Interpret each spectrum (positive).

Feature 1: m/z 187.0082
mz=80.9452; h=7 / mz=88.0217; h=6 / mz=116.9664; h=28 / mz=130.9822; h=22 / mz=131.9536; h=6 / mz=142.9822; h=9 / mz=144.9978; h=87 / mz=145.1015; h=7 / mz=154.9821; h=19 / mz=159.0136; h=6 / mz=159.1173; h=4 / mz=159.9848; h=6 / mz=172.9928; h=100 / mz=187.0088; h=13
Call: Losses from the precursor: CH4O to 154.9821, C2H2O to 144.9978. No confident formula. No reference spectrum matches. tR 166 s.

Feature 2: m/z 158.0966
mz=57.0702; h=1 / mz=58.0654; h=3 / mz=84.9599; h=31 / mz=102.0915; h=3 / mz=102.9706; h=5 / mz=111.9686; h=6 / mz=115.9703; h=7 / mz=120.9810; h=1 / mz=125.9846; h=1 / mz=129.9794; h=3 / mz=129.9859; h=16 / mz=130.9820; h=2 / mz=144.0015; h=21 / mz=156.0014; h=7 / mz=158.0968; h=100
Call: Ion formula probably C11H12N+. This spectrum alone may not be enough to confirm it. tR 167 s.

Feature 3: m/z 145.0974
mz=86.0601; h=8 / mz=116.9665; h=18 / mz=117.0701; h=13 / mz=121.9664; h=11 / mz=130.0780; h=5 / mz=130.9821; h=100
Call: Likely formula C6H12N2O2 ([M+H]+, ion C6H13N2O2+). tR 167 s.

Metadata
Mass spectrometer: Q Exactive HF
Material: river surface water
Method: LC-HRMS Q Exactive HF, positive mode
Extract: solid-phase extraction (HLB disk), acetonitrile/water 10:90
Setting: river, Luxembourg monitoring
Data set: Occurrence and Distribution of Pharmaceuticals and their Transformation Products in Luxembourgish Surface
